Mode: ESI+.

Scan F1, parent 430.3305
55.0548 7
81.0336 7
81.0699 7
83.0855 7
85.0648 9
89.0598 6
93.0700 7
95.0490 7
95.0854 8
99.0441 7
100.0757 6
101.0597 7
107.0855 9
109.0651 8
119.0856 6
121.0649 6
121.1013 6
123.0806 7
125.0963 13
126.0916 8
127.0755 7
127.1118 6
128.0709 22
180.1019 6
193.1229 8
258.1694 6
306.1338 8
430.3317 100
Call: Ion formula probably C27H44NO3+. A better scan would help confirm this. RT 3.4 min.
Peak formulas, by exact mass: 55.0548: C4H7+; 81.0336: C5H5O+; 81.0699: C6H9+; 83.0855: C6H11+; 85.0648: C5H9O+; 93.0700: C7H9+; 95.0490: C6H7O+; 95.0854: C7H11+; 99.0441: C5H7O2+; 100.0757: C5H10NO+; 101.0597: C5H9O2+; 107.0855: C8H11+; 109.0651: C7H9O+; 119.0856: C9H11+; 121.0649: C8H9O+; 121.1013: C9H13+; 123.0806: C8H11O+; 125.0963: C8H13O+; 126.0916: C7H12NO+; 127.0755: C7H11O2+; 127.1118: C8H15O+; 128.0709: C6H10NO2+; 180.1019: C10H14NO2+; 193.1229: C12H17O2+; 430.3317: precursor

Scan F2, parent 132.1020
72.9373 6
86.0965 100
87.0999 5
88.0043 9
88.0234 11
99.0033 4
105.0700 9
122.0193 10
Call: Tentatively Leucine, CC(C)CC(N)C(=O)O or a related isomer (C6H13NO2, [M+H]+). RT 3.4 min.
Candidates for C6H13NO2 [M+H]+, with the chance of each: Leucine, CC(C)CC(N)C(=O)O: 0.66; Isoleucine, CCC(C)C(N)C(=O)O: 0.08; other: 0.26
Peak formulas, by exact mass: 86.0965: C5H12N+ (CH2O2 lost)

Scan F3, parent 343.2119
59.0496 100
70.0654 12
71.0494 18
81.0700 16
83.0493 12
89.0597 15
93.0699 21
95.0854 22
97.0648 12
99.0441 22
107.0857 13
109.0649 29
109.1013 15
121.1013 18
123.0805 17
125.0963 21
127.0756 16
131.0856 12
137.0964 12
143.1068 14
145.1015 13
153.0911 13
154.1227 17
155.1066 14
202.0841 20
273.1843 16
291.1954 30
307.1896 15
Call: Low-mass fragments fit 155.1066 C9H15O2+, 154.1227 C9H16NO+, 143.1068 C8H15O2+, 137.0964 C9H13O+, 131.0856 C10H11+, 127.0756 C7H11O2+, 125.0963 C8H13O+, 123.0805 C8H11O+, 121.1013 C9H13+, 109.1013 C8H13+, 109.0649 C7H9O+, 107.0857 C8H11+, 99.0441 C5H7O2+, 97.0648 C6H9O+, 95.0854 C7H11+, 93.0699 C7H9+, 89.0597 C4H9O2+, 83.0493 C5H7O+, 81.0700 C6H9+, 71.0494 C4H7O+, 70.0654 C4H8N+, 59.0496 C3H7O+. No confident formula. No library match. RT 3.4 min.

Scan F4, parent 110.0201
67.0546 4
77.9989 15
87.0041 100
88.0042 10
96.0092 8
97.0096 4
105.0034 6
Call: Reads as magnesium adduct ion (MgC2H4N3O+). RT 3.4 min.

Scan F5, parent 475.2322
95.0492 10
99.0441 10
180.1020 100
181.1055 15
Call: The ion is C26H35O8+. A better scan would help confirm this. Much of the strong signal is not assigned to this ion. RT 3.4 min.

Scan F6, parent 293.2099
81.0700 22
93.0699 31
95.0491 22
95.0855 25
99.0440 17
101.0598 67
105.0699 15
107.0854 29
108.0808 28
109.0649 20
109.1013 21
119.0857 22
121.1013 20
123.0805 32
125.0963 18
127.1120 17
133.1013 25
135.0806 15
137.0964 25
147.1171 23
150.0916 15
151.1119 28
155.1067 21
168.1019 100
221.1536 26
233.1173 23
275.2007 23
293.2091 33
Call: C18H29O3+; most likely C18H28O3 as [M+H]+. No structure assigned. RT 3.5 min.
Peak formulas, by exact mass: 81.0700: C6H9+; 93.0699: C7H9+; 95.0491: C6H7O+; 95.0855: C7H11+; 99.0440: C5H7O2+; 101.0598: C5H9O2+; 105.0699: C8H9+; 107.0854: C8H11+; 109.0649: C7H9O+; 109.1013: C8H13+; 119.0857: C9H11+; 121.1013: C9H13+; 123.0805: C8H11O+; 125.0963: C8H13O+; 127.1120: C8H15O+; 133.1013: C10H13+; 135.0806: C9H11O+; 137.0964: C9H13O+; 147.1171: C11H15+; 151.1119: C10H15O+; 155.1067: C9H15O2+; 221.1536: C14H21O2+ (C4H8O lost); 275.2007: C18H27O2+ (H2O lost); 293.2091: precursor

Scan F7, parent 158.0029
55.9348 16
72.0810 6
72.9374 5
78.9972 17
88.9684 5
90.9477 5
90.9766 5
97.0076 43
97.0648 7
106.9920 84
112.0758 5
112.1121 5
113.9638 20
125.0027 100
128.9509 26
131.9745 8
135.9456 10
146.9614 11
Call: No confident formula. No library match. RT 3.5 min.

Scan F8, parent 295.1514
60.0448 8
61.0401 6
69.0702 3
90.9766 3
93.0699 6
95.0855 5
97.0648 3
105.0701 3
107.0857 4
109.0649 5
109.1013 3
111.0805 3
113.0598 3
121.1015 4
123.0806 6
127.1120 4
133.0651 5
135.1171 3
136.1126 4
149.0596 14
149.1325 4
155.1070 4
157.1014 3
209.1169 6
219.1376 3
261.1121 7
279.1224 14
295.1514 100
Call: The ion is C14H24NaO5+. Another ion of the same compound would help confirm this. RT 3.5 min.
Peak formulas, by exact mass: 69.0702: C5H9+; 93.0699: C7H9+; 95.0855: C7H11+; 97.0648: C6H9O+; 105.0701: C8H9+; 107.0857: C8H11+; 109.0649: C7H9O+; 109.1013: C8H13+; 111.0805: C7H11O+; 113.0598: C6H9O2+; 121.1015: C9H13+; 123.0806: C8H11O+; 127.1120: C8H15O+; 133.0651: C9H9O+; 135.1171: C10H15+; 149.0596: C9H9O2+; 149.1325: C11H17+; 155.1070: C9H15O2+; 157.1014: C12H13+; 209.1169: C12H17O3+ (C2H7NaO2 lost); 219.1376: C14H19O2+ (H5NaO3 lost); 295.1514: precursor

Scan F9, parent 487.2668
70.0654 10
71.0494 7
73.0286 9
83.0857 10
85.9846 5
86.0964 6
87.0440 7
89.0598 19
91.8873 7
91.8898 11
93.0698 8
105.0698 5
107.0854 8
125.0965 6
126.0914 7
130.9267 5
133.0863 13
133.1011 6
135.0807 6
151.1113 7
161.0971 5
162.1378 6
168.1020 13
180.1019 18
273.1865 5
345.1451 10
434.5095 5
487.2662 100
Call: Low-mass fragments fit 135.0807 C9H11O+, 133.1011 C10H13+, 133.0863 C6H13O3+, 126.0914 C7H12NO+, 125.0965 C8H13O+, 107.0854 C8H11+, 105.0698 C8H9+, 93.0698 C7H9+, 89.0598 C4H9O2+, 87.0440 C4H7O2+, 86.0964 C5H12N+, 83.0857 C6H11+, 73.0286 C3H5O2+, 71.0494 C4H7O+, 70.0654 C4H8N+. Possible markers: 133.0863 (polyethylene glycol unit), 89.0598 (polyethylene glycol unit), 86.0964 (leucine or isoleucine immonium). No confident formula. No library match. RT 3.5 min.

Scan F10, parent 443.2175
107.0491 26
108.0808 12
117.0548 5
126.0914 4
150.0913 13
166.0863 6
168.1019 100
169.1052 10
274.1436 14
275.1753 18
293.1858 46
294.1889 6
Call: Ion formula probably C24H31N2O6+. RT 3.6 min.
Peak formulas, by exact mass: 107.0491: C7H7O+; 108.0808: C7H10N+; 117.0548: C5H9O3+; 126.0914: C7H12NO+; 150.0913: C9H12NO+; 166.0863: C9H12NO2+; 168.1019: C9H14NO2+; 274.1436: C16H20NO3+; 275.1753: C16H23N2O2+; 293.1858: C16H25N2O3+

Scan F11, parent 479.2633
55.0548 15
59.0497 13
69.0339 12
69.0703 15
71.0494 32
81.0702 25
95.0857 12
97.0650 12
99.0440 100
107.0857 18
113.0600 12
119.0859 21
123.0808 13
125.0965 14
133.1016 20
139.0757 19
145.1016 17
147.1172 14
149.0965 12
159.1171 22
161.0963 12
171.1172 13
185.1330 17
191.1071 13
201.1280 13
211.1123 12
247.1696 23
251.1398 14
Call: Ion formula probably C26H39O8+. RT 3.6 min.
Peak formulas, by exact mass: 55.0548: C4H7+; 59.0497: C3H7O+; 69.0339: C4H5O+; 69.0703: C5H9+; 71.0494: C4H7O+; 81.0702: C6H9+; 95.0857: C7H11+; 97.0650: C6H9O+; 99.0440: C5H7O2+; 107.0857: C8H11+; 113.0600: C6H9O2+; 119.0859: C9H11+; 123.0808: C8H11O+; 125.0965: C8H13O+; 133.1016: C10H13+; 139.0757: C8H11O2+; 145.1016: C11H13+; 147.1172: C11H15+; 149.0965: C10H13O+; 159.1171: C12H15+; 161.0963: C11H13O+; 171.1172: C13H15+; 185.1330: C14H17+; 191.1071: C12H15O2+; 201.1280: C14H17O+; 211.1123: C15H15O+; 247.1696: C16H23O2+

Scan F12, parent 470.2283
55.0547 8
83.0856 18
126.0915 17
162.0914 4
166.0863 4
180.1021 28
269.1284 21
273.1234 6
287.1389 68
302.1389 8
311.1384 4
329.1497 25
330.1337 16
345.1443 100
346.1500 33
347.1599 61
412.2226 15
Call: Ion formula probably C25H32N3O6+. RT 3.6 min.
Peak formulas, by exact mass: 55.0547: C4H7+; 83.0856: C6H11+; 126.0915: C7H12NO+; 162.0914: C10H12NO+; 166.0863: C9H12NO2+; 180.1021: C10H14NO2+; 269.1284: C16H17N2O2+; 273.1234: C15H17N2O3+; 287.1389: C16H19N2O3+; 302.1389: C17H20NO4+; 311.1384: C18H19N2O3+; 329.1497: C18H21N2O4+; 330.1337: C18H20NO5+; 345.1443: C18H21N2O5+; 347.1599: C18H23N2O5+; 412.2226: C23H30N3O4+ (C2H2O2 lost)

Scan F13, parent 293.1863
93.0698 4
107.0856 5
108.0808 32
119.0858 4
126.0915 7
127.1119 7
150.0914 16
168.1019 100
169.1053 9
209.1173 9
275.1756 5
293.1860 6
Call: The ion is C16H25N2O3+. A better scan would help confirm this. RT 3.6 min.
Peak formulas, by exact mass: 93.0698: C7H9+; 107.0856: C8H11+; 108.0808: C7H10N+; 119.0858: C9H11+; 126.0915: C7H12NO+; 127.1119: C8H15O+; 150.0914: C9H12NO+; 168.1019: C9H14NO2+; 209.1173: C12H17O3+ (C4H8N2 lost); 275.1756: C16H23N2O2+ (H2O lost); 293.1860: precursor

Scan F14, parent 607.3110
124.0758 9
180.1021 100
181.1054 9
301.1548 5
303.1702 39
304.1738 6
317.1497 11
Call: Ion formula probably C33H43N4O7+. Class: Tetrapyrroles and derivatives. RT 3.6 min.
Peak formulas, by exact mass: 124.0758: C7H10NO+; 180.1021: C10H14NO2+; 301.1548: C17H21N2O3+; 303.1702: C17H23N2O3+; 317.1497: C17H21N2O4+

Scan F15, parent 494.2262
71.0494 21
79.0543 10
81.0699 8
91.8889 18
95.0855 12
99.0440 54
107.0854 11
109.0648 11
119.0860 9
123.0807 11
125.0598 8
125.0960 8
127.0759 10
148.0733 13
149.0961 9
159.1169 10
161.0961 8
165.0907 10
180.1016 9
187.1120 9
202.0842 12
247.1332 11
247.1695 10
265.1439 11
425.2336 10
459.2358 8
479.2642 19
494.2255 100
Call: C25H33N3NaO6+; most likely C25H33N3O6 as [M+Na]+. No structure assigned. Another ion of the same compound would help confirm this. RT 3.6 min.
Peak formulas, by exact mass: 71.0494: C4H7O+; 79.0543: C6H7+; 81.0699: C6H9+; 95.0855: C7H11+; 99.0440: C5H7O2+; 107.0854: C8H11+; 109.0648: C7H9O+; 119.0860: C9H11+; 123.0807: C8H11O+; 125.0598: C7H9O2+; 125.0960: C8H13O+; 127.0759: C7H11O2+; 148.0733: C7H11NNaO+; 149.0961: C10H13O+; 159.1169: C12H15+; 161.0961: C11H13O+; 165.0907: C10H13O2+; 180.1016: C10H14NO2+; 187.1120: C13H15O+; 202.0842: C10H13NNaO2+; 247.1332: C15H19O3+; 247.1695: C16H23O2+; 265.1439: C15H21O4+; 494.2255: precursor

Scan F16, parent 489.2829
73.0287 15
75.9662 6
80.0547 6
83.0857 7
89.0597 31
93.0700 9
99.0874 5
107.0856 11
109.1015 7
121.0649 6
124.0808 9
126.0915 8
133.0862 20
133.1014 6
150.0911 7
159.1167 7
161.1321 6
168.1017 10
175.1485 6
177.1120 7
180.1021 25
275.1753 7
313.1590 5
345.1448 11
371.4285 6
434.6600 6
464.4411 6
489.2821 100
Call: Ion formula probably C26H42NaO7+. A better scan would help confirm this. RT 3.6 min.

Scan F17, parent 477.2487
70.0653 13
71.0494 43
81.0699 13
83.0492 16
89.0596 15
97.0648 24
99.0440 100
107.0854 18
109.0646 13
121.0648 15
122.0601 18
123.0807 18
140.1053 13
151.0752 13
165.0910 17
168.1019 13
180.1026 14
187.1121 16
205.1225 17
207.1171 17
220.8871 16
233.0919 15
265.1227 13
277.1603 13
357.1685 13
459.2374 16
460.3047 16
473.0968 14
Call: Neutral losses: H2O to 459.2374. Low-mass fragments fit 123.0807 C8H11O+, 122.0601 C7H8NO+, 121.0648 C8H9O+, 109.0646 C7H9O+, 107.0854 C8H11+, 99.0440 C5H7O2+, 97.0648 C6H9O+, 89.0596 C4H9O2+, 83.0492 C5H7O+, 81.0699 C6H9+, 71.0494 C4H7O+, 70.0653 C4H8N+. Possible markers: 89.0596 (polyethylene glycol unit). No confident formula. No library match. RT 3.6 min.

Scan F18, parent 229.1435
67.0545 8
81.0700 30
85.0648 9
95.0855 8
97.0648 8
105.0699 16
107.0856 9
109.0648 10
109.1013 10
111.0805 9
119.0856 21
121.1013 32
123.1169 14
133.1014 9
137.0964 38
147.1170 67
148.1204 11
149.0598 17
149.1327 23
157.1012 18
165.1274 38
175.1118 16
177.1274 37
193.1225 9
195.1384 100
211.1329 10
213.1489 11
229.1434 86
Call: The ion is C12H21O4+. RT 3.7 min.
Peak formulas, by exact mass: 67.0545: C5H7+; 81.0700: C6H9+; 85.0648: C5H9O+; 95.0855: C7H11+; 97.0648: C6H9O+; 105.0699: C8H9+; 107.0856: C8H11+; 109.0648: C7H9O+; 109.1013: C8H13+; 111.0805: C7H11O+; 119.0856: C9H11+; 121.1013: C9H13+; 123.1169: C9H15+; 133.1014: C10H13+ (C2H8O4 lost); 137.0964: C9H13O+ (C3H8O3 lost); 147.1170: C11H15+ (CH6O4 lost); 149.0598: C9H9O2+ (C3H12O2 lost); 149.1327: C11H17+ (CH4O4 lost); 157.1012: C12H13+ (H8O4 lost); 165.1274: C11H17O+ (CH2O2 + H2O lost); 175.1118: C12H15O+ (3 H2O lost); 193.1225: C12H17O2+ (2 H2O lost); 211.1329: C12H19O3+ (H2O lost); 229.1434: precursor

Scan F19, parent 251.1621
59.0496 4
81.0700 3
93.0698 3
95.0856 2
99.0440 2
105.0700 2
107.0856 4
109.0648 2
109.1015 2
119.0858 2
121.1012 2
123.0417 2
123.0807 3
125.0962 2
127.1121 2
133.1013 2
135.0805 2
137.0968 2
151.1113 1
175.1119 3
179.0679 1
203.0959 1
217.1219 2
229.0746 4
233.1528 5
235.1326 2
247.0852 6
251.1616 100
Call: Ion formula probably C13H24NaO3+. A better scan would help confirm this. RT 3.7 min.
Peak formulas, by exact mass: 59.0496: C3H7O+; 81.0700: C6H9+; 93.0698: C7H9+; 95.0856: C7H11+; 99.0440: C5H7O2+; 105.0700: C8H9+; 107.0856: C8H11+; 109.0648: C7H9O+; 109.1015: C8H13+; 119.0858: C9H11+; 121.1012: C9H13+; 123.0417: C5H8NaO2+; 123.0807: C8H11O+; 125.0962: C8H13O+; 127.1121: C8H15O+; 133.1013: C10H13+; 135.0805: C9H11O+; 137.0968: C9H13O+; 151.1113: C10H15O+; 179.0679: C8H12NaO3+ (C5H12 lost); 251.1616: precursor
